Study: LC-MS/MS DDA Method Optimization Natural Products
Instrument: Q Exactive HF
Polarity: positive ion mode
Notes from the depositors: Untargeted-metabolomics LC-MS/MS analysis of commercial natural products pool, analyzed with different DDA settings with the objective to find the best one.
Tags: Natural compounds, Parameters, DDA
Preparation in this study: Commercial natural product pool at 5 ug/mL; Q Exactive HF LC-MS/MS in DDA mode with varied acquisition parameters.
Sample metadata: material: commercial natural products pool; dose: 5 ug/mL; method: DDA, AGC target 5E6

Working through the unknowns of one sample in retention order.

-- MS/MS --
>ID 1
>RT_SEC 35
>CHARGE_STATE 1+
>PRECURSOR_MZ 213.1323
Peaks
55.055 (I=285) = C4H7+
55.935 (I=301)
57.071 (I=218) = C4H9+
67.055 (I=191) = C5H7+
68.050 (I=98) = C4H6N+
69.070 (I=433) = C5H9+
71.050 (I=106) = C4H7O+
71.086 (I=126) = C5H11+
81.070 (I=225)
83.086 (I=331)
88.076 (I=319) = C4H10NO+
95.086 (I=207)
97.102 (I=192)
107.086 (I=130)
116.973 (I=164)
134.958 (I=95)
183.911 (I=129)
201.923 (I=223)
202.951 (I=112)
203.939 (I=179)
207.975 (I=572)
213.133 (I=1000) = precursor
Assignment: The ion is C7H18N4NaO2+. Another ion of the same compound would help confirm this.

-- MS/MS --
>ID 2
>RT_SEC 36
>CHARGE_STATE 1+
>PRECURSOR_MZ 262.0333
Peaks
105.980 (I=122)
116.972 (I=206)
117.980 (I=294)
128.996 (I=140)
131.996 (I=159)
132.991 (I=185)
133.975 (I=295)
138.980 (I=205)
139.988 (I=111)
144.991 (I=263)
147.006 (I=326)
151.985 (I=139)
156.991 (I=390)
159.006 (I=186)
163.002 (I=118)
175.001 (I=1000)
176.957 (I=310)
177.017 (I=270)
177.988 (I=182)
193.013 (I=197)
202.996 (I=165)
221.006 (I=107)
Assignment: Losses from the precursor: C5H7NO3 to 132.991. No confident formula. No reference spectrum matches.

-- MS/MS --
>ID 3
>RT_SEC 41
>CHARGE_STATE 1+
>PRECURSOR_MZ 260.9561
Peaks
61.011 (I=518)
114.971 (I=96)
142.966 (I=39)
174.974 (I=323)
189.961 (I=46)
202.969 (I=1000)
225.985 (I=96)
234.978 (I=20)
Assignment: Reads as inorganic or metal-containing ion.

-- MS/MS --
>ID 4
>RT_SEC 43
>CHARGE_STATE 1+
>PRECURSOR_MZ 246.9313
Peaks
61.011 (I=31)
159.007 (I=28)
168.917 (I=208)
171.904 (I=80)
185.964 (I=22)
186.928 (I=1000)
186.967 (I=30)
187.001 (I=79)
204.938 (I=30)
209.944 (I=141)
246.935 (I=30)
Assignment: Reads as inorganic or metal-containing ion.

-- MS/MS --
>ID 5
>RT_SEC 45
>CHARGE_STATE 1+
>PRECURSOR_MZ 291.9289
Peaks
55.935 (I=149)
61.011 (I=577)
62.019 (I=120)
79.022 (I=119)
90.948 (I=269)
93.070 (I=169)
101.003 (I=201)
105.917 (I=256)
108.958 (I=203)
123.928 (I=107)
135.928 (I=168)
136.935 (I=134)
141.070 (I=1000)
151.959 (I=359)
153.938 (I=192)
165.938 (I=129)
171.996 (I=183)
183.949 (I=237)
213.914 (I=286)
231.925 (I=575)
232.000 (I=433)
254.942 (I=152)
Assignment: Reads as inorganic or metal-containing ion.

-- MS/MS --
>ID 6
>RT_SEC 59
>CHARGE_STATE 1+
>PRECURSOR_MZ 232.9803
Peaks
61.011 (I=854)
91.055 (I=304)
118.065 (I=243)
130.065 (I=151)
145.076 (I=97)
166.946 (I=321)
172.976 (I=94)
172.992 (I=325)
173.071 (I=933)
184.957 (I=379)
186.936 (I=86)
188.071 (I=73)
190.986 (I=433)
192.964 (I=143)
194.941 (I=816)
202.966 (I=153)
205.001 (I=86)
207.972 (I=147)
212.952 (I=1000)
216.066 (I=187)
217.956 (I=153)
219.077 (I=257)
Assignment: No confident formula. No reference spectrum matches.

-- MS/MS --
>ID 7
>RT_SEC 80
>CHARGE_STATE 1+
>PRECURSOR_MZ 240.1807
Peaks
51.908 (I=39)
89.060 (I=1000) = C4H9O2+
105.034 (I=48)
107.071 (I=100) = C4H11O3+
131.998 (I=40)
133.086 (I=403)
151.097 (I=52) = C6H15O4+ (C4H11NO lost)
158.154 (I=135) = C9H20NO+ (CH6O4 lost)
170.979 (I=50)
172.956 (I=45)
177.113 (I=76) = C8H17O4+ (C2H9NO lost)
188.990 (I=194)
190.969 (I=122)
194.944 (I=75)
195.123 (I=750) = C8H19O5+ (C2H7N lost)
198.024 (I=67)
216.891 (I=134)
234.899 (I=69)
Assignment: Tentatively 3,6,9,12-Tetraoxatetradecan-1-ol, CCOCCOCCOCCOCCO (C10H22O5, [M+NH4]+). Class: Organooxygen compounds.
Chance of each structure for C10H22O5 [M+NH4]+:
- 3,6,9,12-Tetraoxatetradecan-1-ol, CCOCCOCCOCCOCCO: 0.70
- none of these: 0.30

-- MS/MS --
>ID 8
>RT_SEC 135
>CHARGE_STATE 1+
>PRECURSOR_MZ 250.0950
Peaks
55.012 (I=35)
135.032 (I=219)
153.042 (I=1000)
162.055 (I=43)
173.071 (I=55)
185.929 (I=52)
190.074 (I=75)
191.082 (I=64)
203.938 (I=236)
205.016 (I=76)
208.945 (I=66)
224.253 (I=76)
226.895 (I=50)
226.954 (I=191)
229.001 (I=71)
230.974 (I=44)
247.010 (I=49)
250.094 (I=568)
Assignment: Likely calcium adduct ion: CaC6H18N4O4+.

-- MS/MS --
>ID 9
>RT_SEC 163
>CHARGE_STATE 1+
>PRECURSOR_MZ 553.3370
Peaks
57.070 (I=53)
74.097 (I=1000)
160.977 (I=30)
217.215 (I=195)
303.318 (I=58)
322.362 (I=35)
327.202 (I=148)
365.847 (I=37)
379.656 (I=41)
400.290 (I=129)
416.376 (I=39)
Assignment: Fragments with one fitting formula: 74.097 C4H12N+, 57.070 C4H9+. No confident formula. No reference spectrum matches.

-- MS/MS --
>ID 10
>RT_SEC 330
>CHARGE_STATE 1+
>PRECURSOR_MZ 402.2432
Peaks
74.097 (I=224) = C4H12N+
89.060 (I=109)
106.065 (I=1000) = C7H8N+
119.085 (I=117) = C9H11+
120.044 (I=102) = C7H6NO+
120.081 (I=178) = C8H10N+
132.080 (I=156) = C9H10N+
134.097 (I=122) = C9H12N+
135.080 (I=237) = C9H11O+
144.081 (I=219) = C10H10N+
145.101 (I=108) = C11H13+
149.097 (I=104) = C10H13O+
159.080 (I=189) = C11H11O+
160.112 (I=148) = C11H14N+
161.096 (I=166) = C11H13O+
173.096 (I=180) = C12H13O+
208.112 (I=173) = C15H14N+
217.160 (I=263)
252.139 (I=109) = C17H18NO+
304.168 (I=151)
344.200 (I=349) = C24H26NO+ (C3H6O lost)
402.242 (I=566) = precursor
Assignment: Ion C27H32NO2+, likely [M+H]+ of C27H31NO2; structure open. Class: Steroids and steroid derivatives.
Chance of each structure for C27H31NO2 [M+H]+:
- CC#CC1(O)CCC2C3CCC4=CC(=O)CCC4=C3C(c3ccc(N)cc3)CC21C: 0.40
- CC#CC1(O)CCC2C3CCC4=CC(=O)CCC4=C3C(c3ccc(NC)cc3)CC21: 0.11
- none of these: 0.49

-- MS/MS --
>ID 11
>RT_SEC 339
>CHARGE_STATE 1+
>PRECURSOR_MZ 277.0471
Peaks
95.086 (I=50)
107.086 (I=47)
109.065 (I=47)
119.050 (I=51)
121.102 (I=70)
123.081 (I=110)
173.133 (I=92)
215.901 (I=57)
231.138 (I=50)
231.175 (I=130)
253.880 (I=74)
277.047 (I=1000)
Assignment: Best ion formula, uncertain: C15H10NaO4+. Another ion of the same compound would help confirm this.

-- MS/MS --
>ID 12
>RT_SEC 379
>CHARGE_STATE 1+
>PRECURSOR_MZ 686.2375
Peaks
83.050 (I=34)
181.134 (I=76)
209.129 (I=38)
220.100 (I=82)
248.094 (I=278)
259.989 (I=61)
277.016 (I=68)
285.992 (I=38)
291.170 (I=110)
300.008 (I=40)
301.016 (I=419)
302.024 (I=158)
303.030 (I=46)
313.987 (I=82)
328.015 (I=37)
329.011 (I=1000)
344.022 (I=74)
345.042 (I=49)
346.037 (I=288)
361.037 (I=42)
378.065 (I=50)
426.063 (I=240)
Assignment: Candidate ion formulas, none certain: C27H41N3NaO16+ (100% of fragment height). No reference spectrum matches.

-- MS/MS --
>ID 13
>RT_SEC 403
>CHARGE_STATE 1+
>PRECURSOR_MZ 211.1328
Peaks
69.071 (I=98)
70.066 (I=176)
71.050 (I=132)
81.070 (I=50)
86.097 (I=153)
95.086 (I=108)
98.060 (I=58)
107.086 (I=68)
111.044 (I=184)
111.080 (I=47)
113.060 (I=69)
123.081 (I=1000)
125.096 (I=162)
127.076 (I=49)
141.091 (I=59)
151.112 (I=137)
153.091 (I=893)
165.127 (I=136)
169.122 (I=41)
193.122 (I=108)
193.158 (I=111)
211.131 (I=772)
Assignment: Losses from the precursor: H2O to 193.122, CH2O2 to 165.127, C2H4O2 to 151.112. Fragments with one fitting formula: 151.112 C10H15O+, 141.091 C8H13O2+, 125.096 C8H13O+, 123.081 C8H11O+, 113.060 C6H9O2+, 111.044 C6H7O2+, 107.086 C8H11+, 86.097 C5H12N+, 71.050 C4H7O+. No confident formula. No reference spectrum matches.

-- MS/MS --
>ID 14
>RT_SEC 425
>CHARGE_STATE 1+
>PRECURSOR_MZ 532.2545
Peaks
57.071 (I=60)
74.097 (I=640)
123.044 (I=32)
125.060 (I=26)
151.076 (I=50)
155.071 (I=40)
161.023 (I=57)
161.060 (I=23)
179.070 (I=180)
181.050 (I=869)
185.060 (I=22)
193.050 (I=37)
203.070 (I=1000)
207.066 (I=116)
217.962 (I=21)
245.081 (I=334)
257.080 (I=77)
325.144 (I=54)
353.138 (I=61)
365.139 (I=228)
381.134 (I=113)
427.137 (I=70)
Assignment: Fragments with one fitting formula: 74.097 C4H12N+, 57.071 C4H9+. No confident formula. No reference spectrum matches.

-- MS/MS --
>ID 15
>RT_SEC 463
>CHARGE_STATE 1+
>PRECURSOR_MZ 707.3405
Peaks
58.066 (I=158) = C3H8N+
70.066 (I=409) = C4H8N+
84.081 (I=374) = C5H10N+
86.061 (I=330) = C4H8NO+
109.028 (I=75) = C6H5O2+
114.055 (I=1000) = C5H8NO2+
120.081 (I=249) = C8H10N+
122.060 (I=308) = C7H8NO+
130.086 (I=369) = C6H12NO2+
139.087 (I=77) = C7H11N2O+
156.102 (I=86) = C8H14NO2+
167.081 (I=100) = C8H11N2O2+
183.113 (I=229) = C9H15N2O2+
201.124 (I=92) = C9H17N2O3+
228.102 (I=237) = C14H14NO2+
252.134 (I=245) = C12H18N3O3+
254.150 (I=138) = C12H20N3O3+
303.332 (I=74)
383.229 (I=161)
394.176 (I=419) = C22H24N3O4+
422.170 (I=115) = C23H24N3O5+
507.222 (I=129)
Assignment: Best ion formula, uncertain: C36H47N6O9+.

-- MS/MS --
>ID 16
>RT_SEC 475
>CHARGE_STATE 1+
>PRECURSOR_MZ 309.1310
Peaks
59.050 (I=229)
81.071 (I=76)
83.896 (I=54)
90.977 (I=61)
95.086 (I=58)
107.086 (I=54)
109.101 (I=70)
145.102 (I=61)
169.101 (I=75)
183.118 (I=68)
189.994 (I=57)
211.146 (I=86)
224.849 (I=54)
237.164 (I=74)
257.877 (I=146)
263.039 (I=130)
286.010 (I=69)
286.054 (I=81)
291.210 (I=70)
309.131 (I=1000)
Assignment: Best ion formula, uncertain: C12H17N6O4+. This spectrum alone may not be enough to confirm it.

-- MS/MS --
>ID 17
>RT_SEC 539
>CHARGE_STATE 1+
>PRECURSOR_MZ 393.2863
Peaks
57.071 (I=48) = C4H9+
74.097 (I=33)
89.060 (I=37)
126.053 (I=56)
133.086 (I=20)
209.127 (I=35)
232.978 (I=26)
268.264 (I=37)
290.246 (I=43)
292.202 (I=35)
293.185 (I=37)
302.187 (I=109) = C19H26O3+•
303.316 (I=38)
335.301 (I=52)
376.259 (I=1000) = C21H34N3O3+ (NH3 lost)
Assignment: Tentatively CC(C)(C)C(=O)Nc1cc(NC(=O)C(C)(C)C)cc(NC(=O)C(C)(C)C)c1 (C21H33N3O3, [M+NH4]+). Class: Benzene and substituted derivatives.
Chance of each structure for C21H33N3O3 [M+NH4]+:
- CC(C)(C)C(=O)Nc1cc(NC(=O)C(C)(C)C)cc(NC(=O)C(C)(C)C)c1: 0.62
- N-[3,5-bis(2-methylbutanoylamino)phenyl]-2-methylbutanamide, CCC(C)C(=O)Nc1cc(NC(=O)C(C)CC)cc(NC(=O)C(C)CC)c1: 0.05
- none of these: 0.33

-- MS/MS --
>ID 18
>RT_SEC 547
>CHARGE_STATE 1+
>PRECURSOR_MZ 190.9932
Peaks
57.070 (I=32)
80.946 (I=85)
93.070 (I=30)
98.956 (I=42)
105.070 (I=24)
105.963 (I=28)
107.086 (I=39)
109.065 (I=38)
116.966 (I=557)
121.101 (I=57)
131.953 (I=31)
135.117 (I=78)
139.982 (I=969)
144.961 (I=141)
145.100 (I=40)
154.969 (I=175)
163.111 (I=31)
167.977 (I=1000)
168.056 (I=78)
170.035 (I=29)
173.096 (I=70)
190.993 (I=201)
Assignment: Reads as inorganic or metal-containing ion.

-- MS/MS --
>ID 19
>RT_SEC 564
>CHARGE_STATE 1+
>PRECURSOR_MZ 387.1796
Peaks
93.070 (I=497) = C7H9+
105.070 (I=541) = C8H9+
119.086 (I=386) = C9H11+
121.065 (I=685) = C8H9O+
121.101 (I=409) = C9H13+
131.086 (I=368) = C10H11+
133.065 (I=431) = C9H9O+
133.101 (I=613) = C10H13+
135.081 (I=368) = C9H11O+
147.080 (I=370) = C10H11O+
149.060 (I=348) = C9H9O2+
149.096 (I=418) = C10H13O+
159.080 (I=920) = C11H11O+
161.096 (I=782) = C11H13O+
211.112 (I=408) = C15H15O+
237.127 (I=370) = C17H17O+
263.143 (I=831) = C19H19O+
281.153 (I=558) = C19H21O2+
309.148 (I=518) = C20H21O3+ (C2H6O3 lost)
327.159 (I=1000) = C20H23O4+ (C2H4O2 lost)
345.170 (I=464) = C20H25O5+ (C2H2O lost)
387.180 (I=887) = precursor
Assignment: Ion C22H27O6+, likely [M+H]+ of C22H26O6; structure open.

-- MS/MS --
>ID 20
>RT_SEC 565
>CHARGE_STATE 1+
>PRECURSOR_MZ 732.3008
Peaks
59.050 (I=51) = C3H7O+
91.055 (I=114) = C7H7+
105.034 (I=1000) = C7H5O+
105.070 (I=65) = C8H9+
118.065 (I=103) = C8H8N+
119.049 (I=40)
121.065 (I=51) = C8H9O+
121.101 (I=49) = C9H13+
122.060 (I=591) = C7H8NO+
133.065 (I=161) = C9H9O+
133.101 (I=215) = C10H13+
149.060 (I=61) = C9H9O2+
149.096 (I=49) = C10H13O+
151.075 (I=47) = C9H11O2+
151.112 (I=47) = C10H15O+
159.081 (I=38)
240.102 (I=210) = C15H14NO2+
253.158 (I=44) = C18H21O+
268.097 (I=56) = C16H14NO3+
281.153 (I=78) = C19H21O2+
286.107 (I=143) = C16H16NO4+
327.159 (I=50) = C20H23O4+
Assignment: Tentatively CC(=O)OC1C(=O)C2(C)C(O)CC3OCC3(OC(C)=O)C2C2CC3(C)C1=C(C)C(OC(=O)C(O)C(NC(=O)c1ccccc1)c1ccccc1)CC23O or a related isomer (C40H45NO12, [M+H]+). Class: Prenol lipids.

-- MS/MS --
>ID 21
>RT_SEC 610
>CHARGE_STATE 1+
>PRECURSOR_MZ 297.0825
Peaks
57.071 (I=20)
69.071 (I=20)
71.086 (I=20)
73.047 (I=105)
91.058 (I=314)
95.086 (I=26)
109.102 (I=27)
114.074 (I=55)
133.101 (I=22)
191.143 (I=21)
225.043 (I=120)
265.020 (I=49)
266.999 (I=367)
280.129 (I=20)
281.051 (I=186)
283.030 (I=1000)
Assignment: Likely iron adduct ion: FeC10H25O4S+.

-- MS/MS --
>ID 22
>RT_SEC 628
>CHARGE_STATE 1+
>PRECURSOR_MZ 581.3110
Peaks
67.055 (I=160) = C5H7+
69.034 (I=107) = C4H5O+
73.065 (I=91) = C4H9O+
74.097 (I=147)
79.055 (I=106) = C6H7+
81.071 (I=261) = C6H9+
93.070 (I=193) = C7H9+
95.050 (I=255) = C6H7O+
107.086 (I=166) = C8H11+
109.065 (I=127) = C7H9O+
109.102 (I=694) = C8H13+
119.086 (I=169) = C9H11+
121.101 (I=153) = C9H13+
123.080 (I=91) = C8H11O+
123.117 (I=1000) = C9H15+
133.101 (I=89) = C10H13+
135.080 (I=117) = C9H11O+
151.112 (I=393) = C10H15O+
169.122 (I=320) = C10H17O2+
193.158 (I=116) = C13H21O+
221.154 (I=156) = C14H21O2+
305.212 (I=158) = C19H29O3+
Assignment: Best ion formula, uncertain: C34H45O8+.
